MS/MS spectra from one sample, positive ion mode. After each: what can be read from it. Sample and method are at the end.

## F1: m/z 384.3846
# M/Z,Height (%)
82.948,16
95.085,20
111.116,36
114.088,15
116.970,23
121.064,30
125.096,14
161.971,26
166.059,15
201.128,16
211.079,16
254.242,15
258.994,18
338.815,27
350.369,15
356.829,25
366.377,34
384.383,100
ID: Ion formula C24H50NO2+; adduct and structure open. A better scan would help confirm this. Some main peaks are unassigned, so the spectrum may be mixed. RT = 529 s

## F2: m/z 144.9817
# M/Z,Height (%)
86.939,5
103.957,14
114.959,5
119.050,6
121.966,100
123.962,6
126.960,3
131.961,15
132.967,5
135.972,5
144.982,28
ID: Reads as inorganic or metal-containing ion. RT = 531 s

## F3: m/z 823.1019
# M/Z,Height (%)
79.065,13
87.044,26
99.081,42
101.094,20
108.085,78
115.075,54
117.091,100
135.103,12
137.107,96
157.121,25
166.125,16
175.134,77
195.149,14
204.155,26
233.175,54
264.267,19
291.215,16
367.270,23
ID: Small ions: 117.091 C6H13O2+, 115.075 C6H11O2+, 87.044 C4H7O2+. Formula: undetermined. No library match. RT = 532 s

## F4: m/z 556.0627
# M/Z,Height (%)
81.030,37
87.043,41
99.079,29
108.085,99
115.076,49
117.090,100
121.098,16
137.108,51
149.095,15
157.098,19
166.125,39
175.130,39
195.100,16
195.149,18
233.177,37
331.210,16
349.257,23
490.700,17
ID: Tentative composition C22H18Cl2F6N3O3+. A better scan would help confirm this. RT = 534 s

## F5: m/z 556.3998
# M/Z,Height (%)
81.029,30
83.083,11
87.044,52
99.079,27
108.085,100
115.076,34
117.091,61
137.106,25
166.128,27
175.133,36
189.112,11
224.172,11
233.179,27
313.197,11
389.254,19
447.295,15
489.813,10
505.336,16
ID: Tentative composition C34H54NO5+. RT = 535 s

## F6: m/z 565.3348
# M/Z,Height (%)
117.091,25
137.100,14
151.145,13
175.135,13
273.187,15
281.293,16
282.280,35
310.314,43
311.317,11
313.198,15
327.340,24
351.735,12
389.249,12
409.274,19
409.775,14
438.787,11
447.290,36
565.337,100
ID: Small ions: 117.091 C6H13O2+. Formula: undetermined. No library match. RT = 536 s

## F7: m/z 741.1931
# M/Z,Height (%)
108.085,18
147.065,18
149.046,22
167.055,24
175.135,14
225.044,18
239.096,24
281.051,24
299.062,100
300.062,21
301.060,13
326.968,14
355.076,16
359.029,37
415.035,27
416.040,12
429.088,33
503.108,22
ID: Small ions: 149.046 C6H5N4O+, 147.065 C6H11O4+. Formula: undetermined. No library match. RT = 540 s

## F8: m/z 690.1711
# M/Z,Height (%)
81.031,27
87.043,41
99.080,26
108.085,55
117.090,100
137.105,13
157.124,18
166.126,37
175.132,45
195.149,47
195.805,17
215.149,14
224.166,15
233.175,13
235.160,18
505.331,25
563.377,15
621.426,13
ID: Small ions: 117.090 C6H13O2+. Formula: undetermined. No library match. RT = 542 s

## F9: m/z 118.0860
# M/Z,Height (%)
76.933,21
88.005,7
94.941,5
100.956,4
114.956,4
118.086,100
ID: Tentative composition C5H12NO2+. A better scan would help confirm this. RT = 543 s

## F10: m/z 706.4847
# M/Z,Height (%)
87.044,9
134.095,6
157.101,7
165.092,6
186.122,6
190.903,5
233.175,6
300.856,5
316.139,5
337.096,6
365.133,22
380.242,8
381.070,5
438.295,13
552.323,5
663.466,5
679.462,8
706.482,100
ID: Small ions: 157.101 C12H13+, 87.044 C4H7O2+. Formula: undetermined. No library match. RT = 543 s

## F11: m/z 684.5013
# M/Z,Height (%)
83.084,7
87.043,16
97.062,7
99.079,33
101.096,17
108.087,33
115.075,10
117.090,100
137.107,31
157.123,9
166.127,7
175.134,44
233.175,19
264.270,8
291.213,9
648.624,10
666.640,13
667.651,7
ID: Small ions: 157.123 C9H17O2+, 137.107 C8H13N2+, 117.090 C6H13O2+, 115.075 C6H11O2+, 101.096 C6H13O+. Formula: undetermined. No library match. RT = 544 s

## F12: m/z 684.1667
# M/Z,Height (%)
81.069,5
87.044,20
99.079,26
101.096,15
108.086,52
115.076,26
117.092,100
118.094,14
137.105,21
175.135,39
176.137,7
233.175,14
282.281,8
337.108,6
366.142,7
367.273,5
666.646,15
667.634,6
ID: Small ions: 87.044 C4H7O2+, 81.069 C6H9+. Formula: undetermined. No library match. RT = 545 s

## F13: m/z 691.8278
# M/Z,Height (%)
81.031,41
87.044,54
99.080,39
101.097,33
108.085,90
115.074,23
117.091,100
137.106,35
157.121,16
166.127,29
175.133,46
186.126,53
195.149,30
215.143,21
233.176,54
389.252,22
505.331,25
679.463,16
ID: Small ions: 117.091 C6H13O2+, 99.080 C6H11O+, 87.044 C4H7O2+. Formula: undetermined. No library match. RT = 553 s

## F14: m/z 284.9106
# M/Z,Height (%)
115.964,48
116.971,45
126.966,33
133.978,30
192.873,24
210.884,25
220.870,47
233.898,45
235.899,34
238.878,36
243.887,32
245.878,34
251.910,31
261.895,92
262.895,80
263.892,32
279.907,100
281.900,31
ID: Reads as inorganic or metal-containing ion. RT = 554 s

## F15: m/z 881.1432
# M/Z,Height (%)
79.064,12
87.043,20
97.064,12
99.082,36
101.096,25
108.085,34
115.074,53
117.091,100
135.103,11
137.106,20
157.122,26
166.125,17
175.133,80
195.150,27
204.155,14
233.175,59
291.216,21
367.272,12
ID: Small ions: 157.122 C9H17O2+, 117.091 C6H13O2+, 97.064 C6H9O+. Formula: undetermined. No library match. RT = 559 s

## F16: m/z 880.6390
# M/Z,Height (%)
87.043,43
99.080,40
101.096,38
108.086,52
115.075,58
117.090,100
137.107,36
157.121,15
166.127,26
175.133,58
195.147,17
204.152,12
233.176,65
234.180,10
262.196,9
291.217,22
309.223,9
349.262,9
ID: Small ions: 137.107 C8H13N2+, 115.075 C6H11O2+, 101.096 C6H13O+, 99.080 C6H11O+. Formula: undetermined. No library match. RT = 560 s

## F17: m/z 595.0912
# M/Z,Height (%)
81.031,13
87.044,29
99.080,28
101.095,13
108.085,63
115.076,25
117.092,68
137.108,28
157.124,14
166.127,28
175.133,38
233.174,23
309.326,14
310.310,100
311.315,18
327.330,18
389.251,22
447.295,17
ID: Small ions: 99.080 C6H11O+, 87.044 C4H7O2+. Formula: undetermined. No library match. RT = 561 s

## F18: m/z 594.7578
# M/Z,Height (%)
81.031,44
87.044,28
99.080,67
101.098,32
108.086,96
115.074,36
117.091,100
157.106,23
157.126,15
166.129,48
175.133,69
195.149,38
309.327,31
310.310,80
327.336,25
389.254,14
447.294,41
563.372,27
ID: Small ions: 117.091 C6H13O2+, 87.044 C4H7O2+. Formula: undetermined. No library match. RT = 563 s

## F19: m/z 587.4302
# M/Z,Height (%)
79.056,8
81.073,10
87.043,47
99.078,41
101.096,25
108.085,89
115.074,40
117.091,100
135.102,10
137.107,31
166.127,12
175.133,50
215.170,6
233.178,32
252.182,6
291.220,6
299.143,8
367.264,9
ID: Small ions: 135.102 C6H15O3+, 117.091 C6H13O2+, 101.096 C6H13O+. Formula: undetermined. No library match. RT = 563 s

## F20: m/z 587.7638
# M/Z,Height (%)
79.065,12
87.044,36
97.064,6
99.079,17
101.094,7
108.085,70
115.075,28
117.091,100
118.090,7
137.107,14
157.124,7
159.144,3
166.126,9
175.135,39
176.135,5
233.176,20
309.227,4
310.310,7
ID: Small ions: 137.107 C8H13N2+, 117.091 C6H13O2+, 97.064 C6H9O+, 87.044 C4H7O2+. Formula: undetermined. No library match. RT = 564 s

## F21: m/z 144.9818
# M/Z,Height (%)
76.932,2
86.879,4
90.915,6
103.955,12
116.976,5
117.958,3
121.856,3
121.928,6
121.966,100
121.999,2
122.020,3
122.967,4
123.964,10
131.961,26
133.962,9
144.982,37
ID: Reads as inorganic or metal-containing ion. RT = 565 s

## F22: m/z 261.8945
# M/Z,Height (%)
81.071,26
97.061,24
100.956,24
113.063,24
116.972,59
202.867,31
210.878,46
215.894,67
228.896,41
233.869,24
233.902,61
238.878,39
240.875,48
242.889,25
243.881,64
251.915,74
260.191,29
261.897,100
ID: Reads as inorganic or metal-containing ion. RT = 566 s

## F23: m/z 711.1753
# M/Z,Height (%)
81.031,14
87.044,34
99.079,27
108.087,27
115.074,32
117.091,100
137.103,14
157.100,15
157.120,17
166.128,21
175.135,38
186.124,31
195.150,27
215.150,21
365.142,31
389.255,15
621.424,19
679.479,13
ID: Small ions: 117.091 C6H13O2+, 87.044 C4H7O2+. Formula: undetermined. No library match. RT = 566 s

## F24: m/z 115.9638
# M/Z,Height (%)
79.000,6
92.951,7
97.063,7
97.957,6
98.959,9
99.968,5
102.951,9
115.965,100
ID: Reads as inorganic or metal-containing ion. RT = 568 s

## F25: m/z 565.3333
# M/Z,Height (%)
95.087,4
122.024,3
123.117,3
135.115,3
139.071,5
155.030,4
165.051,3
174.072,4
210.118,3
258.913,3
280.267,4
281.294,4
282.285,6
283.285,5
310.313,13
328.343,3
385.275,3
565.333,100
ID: Small ions: 123.117 C9H15+. Formula: undetermined. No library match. RT = 571 s

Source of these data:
Species: Homo sapiens
MS platform: maXis
This injection: treatment: antibiotic use within <1 week; clinical group: born by C-section; material: stool; extract: 90% EtOH
Dataset: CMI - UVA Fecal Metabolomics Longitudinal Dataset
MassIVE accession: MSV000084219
